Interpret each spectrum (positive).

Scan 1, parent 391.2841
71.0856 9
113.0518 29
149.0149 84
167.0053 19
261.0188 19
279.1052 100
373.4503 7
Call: Ion formula probably C24H39O4+. A better scan would help confirm this. Much of the strong signal is not assigned to this ion. Eluted at 68.6 min.

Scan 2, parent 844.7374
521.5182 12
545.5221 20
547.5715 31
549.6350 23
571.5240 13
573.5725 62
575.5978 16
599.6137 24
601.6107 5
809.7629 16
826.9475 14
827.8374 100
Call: Ion formula probably C53H98NO6+. Eluted at 68.8 min.

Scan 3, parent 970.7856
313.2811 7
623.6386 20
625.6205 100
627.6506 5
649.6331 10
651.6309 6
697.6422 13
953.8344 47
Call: Ion formula probably C63H104NO6+. A better scan would help confirm this. Eluted at 68.9 min.
Peaks: 623.6386 = C41H83O3+ | 627.6506 = C44H83O+ | 649.6331 = C46H81O+ | 651.6309 = C42H83O4+

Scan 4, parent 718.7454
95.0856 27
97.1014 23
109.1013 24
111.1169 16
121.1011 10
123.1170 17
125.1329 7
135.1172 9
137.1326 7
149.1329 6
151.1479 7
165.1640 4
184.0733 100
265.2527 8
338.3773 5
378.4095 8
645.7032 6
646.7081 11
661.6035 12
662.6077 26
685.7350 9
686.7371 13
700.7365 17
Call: Mass differences fit H2O to 700.7365. Low-mass fragments fit 149.1329 C11H17+, 135.1172 C10H15+, 125.1329 C9H17+, 123.1170 C9H15+, 111.1169 C8H15+, 109.1013 C8H13+, 97.1014 C7H13+. Eluted at 69.0 min.

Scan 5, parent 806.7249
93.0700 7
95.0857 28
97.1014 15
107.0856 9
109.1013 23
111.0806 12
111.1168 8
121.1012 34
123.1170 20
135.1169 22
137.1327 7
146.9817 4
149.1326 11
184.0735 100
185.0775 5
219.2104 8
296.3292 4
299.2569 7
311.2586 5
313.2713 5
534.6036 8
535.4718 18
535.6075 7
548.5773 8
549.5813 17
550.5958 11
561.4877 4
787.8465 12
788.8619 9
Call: Low-mass fragments fit 137.1327 C10H17+, 111.1168 C8H15+, 109.1013 C8H13+, 107.0856 C8H11+, 97.1014 C7H13+, 95.0857 C7H11+, 93.0700 C7H9+. Eluted at 69.0 min.

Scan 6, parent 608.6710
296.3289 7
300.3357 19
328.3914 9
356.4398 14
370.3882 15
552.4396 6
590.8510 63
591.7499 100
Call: Ion formula probably C41H86NO+. A better scan would help confirm this. Eluted at 69.1 min.

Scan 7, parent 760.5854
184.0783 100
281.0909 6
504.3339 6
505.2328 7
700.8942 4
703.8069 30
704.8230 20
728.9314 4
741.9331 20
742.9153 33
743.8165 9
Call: Composition C42H83NO8P+; not identified further. Much of the strong signal is not assigned to this ion. Eluted at 69.2 min.

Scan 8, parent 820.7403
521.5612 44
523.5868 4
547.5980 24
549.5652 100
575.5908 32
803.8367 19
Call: Composition C51H98NO6+; not identified further. A better scan would help confirm this. Eluted at 69.2 min.

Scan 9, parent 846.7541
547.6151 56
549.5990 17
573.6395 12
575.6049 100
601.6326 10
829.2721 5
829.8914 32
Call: Composition C53H100NO6+; not identified further. A better scan would help confirm this. Eluted at 69.3 min.
Peaks: 547.6151 = C39H79+ | 549.5990 = C38H77O+ | 573.6395 = C41H81+ | 601.6326 = C42H81O+

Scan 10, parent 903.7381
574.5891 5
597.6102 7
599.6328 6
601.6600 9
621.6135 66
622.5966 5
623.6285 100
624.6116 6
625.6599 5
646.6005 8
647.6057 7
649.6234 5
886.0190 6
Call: Composition C57H100NaO6+; not identified further. A better scan would help confirm this. Eluted at 69.8 min.

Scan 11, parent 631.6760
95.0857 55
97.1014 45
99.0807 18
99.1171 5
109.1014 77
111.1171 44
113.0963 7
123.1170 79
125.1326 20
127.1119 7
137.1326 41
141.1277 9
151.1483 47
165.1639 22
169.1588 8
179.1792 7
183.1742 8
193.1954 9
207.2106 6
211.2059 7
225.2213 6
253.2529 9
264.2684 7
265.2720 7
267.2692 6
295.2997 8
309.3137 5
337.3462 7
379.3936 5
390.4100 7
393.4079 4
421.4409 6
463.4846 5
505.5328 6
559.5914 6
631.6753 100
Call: Ion formula probably C44H87O+. Eluted at 69.9 min.
Peaks: 95.0857 = C7H11+ | 97.1014 = C7H13+ | 99.0807 = C6H11O+ | 99.1171 = C7H15+ | 109.1014 = C8H13+ | 111.1171 = C8H15+ | 113.0963 = C7H13O+ | 123.1170 = C9H15+ | 125.1326 = C9H17+ | 127.1119 = C8H15O+ | 137.1326 = C10H17+ | 141.1277 = C9H17O+ | 151.1483 = C11H19+ | 165.1639 = C12H21+ | 169.1588 = C11H21O+ | 179.1792 = C13H23+ | 183.1742 = C12H23O+ | 193.1954 = C14H25+ | 207.2106 = C15H27+ | 211.2059 = C14H27O+ | 225.2213 = C15H29O+ | 253.2529 = C17H33O+ | 267.2692 = C18H35O+ | 295.2997 = C20H39O+ | 309.3137 = C21H41O+ | 337.3462 = C23H45O+ | 379.3936 = C26H51O+ | 393.4079 = C27H53O+ | 421.4409 = C29H57O+ | 463.4846 = C32H63O+ | 505.5328 = C35H69O+ | 631.6753 = C44H87O+ (precursor)

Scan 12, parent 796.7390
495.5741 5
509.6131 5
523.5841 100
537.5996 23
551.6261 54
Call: Ion formula probably C49H98NO6+. Eluted at 70.0 min.
Peaks: 523.5841 = C36H75O+ | 537.5996 = C37H77O+

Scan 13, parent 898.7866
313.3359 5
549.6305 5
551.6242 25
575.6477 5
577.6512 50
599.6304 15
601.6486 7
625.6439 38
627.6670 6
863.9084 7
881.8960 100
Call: Ion formula probably C57H104NO6+. A better scan would help confirm this. Eluted at 70.0 min.

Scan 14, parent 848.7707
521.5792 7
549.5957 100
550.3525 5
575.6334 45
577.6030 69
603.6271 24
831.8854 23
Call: Composition C53H102NO6+; not identified further. Likely class: Glycerolipids. A better scan would help confirm this. Eluted at 70.0 min.
Peaks: 549.5957 = C38H77O+

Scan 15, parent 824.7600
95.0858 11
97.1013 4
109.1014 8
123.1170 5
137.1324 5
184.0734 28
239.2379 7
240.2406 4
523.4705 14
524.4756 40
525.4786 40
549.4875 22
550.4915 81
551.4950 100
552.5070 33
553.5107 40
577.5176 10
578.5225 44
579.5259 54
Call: Low-mass fragments fit 123.1170 C9H15+, 109.1014 C8H13+, 95.0858 C7H11+. Eluted at 70.1 min.

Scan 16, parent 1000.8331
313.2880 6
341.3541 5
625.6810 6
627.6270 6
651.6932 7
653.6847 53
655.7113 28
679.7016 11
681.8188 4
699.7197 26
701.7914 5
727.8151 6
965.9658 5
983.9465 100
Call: Ion formula probably C65H110NO6+. Eluted at 70.2 min.
Peaks: 313.2880 = C23H37+ | 627.6270 = C40H83O4+ | 653.6847 = C43H89O3+ | 655.7113 = C47H91+ | 679.7016 = C45H91O3+ | 701.7914 = C50H101+

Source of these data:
Organism: Homo sapiens
Acquired on: LTQ Orbitrap Velos
Material: primary lung fibroblasts
Time: 12 h
Method: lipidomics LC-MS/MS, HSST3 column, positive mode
Treatment: icMERS-CoV infection
Study: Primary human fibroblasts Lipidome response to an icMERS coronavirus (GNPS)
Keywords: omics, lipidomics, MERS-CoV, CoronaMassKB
